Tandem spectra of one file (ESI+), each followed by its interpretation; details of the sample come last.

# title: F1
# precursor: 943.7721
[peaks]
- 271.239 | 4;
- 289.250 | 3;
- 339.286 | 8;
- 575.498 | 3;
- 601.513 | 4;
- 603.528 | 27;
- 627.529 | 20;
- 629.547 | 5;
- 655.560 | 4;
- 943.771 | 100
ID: Tentative composition C60H104NaO6+. RT 10.5 min.
Fragment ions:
- m/z 289.250 C18H34NaO+
- m/z 339.286 C19H40NaO3+
- m/z 575.498 C35H68NaO4+
- m/z 601.513 C37H70NaO4+
- m/z 603.528 C37H72NaO4+
- m/z 627.529 C39H72NaO4+
- m/z 655.560 C41H76NaO4+
- m/z 943.771 C60H104NaO6+ precursor

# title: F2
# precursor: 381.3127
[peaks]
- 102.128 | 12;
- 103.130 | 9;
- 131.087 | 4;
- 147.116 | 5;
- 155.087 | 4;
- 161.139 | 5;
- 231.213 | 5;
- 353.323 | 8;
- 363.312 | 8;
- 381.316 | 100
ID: Small ions: 161.139 C6H17N4O+, 147.116 C11H15+, 102.128 C6H16N+. RT 9.5 min.

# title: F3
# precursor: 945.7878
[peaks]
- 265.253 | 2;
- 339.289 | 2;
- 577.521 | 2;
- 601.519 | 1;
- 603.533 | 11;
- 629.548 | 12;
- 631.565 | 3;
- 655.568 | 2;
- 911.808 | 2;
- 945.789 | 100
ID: Tentative composition C62H105O6+. RT 10.7 min.
Fragment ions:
- m/z 265.253 C18H33O+
- m/z 339.289 C21H39O3+
- m/z 577.521 C37H69O4+
- m/z 601.519 C39H69O4+
- m/z 603.533 C39H71O4+
- m/z 629.548 C41H73O4+
- m/z 631.565 C41H75O4+
- m/z 655.568 C43H75O4+
- m/z 945.789 C62H105O6+ precursor

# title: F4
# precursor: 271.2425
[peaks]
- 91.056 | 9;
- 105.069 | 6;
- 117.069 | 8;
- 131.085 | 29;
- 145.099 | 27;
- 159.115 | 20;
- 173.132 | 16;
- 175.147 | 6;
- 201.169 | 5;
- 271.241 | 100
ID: Tentative composition C20H31+. Another ion of the same compound would help confirm this. RT 10.3 min.

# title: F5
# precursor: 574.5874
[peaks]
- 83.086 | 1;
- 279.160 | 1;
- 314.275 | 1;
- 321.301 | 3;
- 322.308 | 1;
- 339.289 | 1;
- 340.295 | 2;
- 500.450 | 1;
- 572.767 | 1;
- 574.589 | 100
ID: Small ions: 83.086 C6H11+. RT 9.3 min.

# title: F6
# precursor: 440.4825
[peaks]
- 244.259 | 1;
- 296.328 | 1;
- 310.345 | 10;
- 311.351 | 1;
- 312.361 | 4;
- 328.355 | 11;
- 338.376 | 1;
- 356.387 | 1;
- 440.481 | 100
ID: The ion is C29H62NO+. (p = 1.00). RT 9.6 min.
Fragment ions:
- m/z 310.345 C21H44N+
- m/z 312.361 C21H46N+
- m/z 338.376 C23H48N+
- m/z 356.387 C23H50NO+ (loss of C6H12)
- m/z 440.481 C29H62NO+ precursor

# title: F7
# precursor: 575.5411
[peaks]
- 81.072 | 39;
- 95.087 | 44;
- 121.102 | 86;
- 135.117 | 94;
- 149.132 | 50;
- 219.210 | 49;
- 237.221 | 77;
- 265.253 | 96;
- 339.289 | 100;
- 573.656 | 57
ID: Small ions: 149.132 C11H17+, 135.117 C10H15+, 121.102 C9H13+. Ranked ion formulas (unconfirmed): C38H71O3+ (score 0.42, explains 66%). RT 10.4 min.

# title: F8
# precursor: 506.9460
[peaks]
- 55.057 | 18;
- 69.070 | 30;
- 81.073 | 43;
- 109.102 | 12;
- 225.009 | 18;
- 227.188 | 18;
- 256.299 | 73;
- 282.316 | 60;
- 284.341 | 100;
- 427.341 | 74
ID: Small ions: 109.102 C8H13+, 69.070 C5H9+. RT 10.1 min.

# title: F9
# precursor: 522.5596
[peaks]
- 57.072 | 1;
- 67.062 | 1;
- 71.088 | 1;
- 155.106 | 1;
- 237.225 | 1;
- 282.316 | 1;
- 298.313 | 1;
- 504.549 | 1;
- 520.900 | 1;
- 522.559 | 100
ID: Tentative composition C35H72NO+. RT 9.2 min.

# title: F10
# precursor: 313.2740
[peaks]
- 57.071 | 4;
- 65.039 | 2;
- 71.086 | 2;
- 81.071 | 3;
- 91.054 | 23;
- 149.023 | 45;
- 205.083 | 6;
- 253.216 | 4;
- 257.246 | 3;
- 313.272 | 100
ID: The ion is C19H37O3+. RT 9.6 min.

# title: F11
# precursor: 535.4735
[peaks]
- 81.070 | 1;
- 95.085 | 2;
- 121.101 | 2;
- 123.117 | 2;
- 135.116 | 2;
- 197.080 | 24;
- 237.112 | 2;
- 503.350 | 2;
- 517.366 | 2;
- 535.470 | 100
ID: Ranked ion formulas (unconfirmed): C34H63O4+ (score 0.59, explains 85%). If C34H63O4+: fragments: 197.080 C10H13O4+, 135.116 C10H15+, 123.117 C9H15+, 121.101 C9H13+, 95.085 C7H11+, 81.070 C6H9+. RT 10.0 min.

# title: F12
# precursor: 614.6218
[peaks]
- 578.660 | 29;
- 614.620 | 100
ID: Likely inorganic or metal-containing ion. (p = 0.65). RT 9.6 min.

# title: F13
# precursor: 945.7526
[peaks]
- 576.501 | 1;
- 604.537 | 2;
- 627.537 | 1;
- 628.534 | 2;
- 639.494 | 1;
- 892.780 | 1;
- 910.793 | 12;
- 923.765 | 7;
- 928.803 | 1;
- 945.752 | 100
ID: The ion is C59H102NaO7+. Another ion of the same compound would help confirm this. RT 9.6 min.

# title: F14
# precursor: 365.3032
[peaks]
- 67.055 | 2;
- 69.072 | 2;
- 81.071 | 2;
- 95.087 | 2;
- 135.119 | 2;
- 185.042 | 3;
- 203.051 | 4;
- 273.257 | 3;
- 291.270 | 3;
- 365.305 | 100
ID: Tentative composition C23H41O3+. RT 10.7 min.

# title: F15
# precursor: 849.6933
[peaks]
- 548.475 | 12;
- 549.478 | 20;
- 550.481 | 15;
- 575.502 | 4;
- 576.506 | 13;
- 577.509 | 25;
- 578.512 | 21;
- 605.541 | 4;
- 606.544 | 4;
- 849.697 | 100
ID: The ion is C53H94NaO6+. Another ion of the same compound would help confirm this. RT 10.1 min.

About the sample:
Sample origin: Homo sapiens
This injection: strain: Huh7 Lok cell line; time: 24 h; genotype: empty vector; material: cells; dose: 200 uM; treatment: oleic acid; method: QTOF positive mode; medium: delipidated serum DMEM
Project: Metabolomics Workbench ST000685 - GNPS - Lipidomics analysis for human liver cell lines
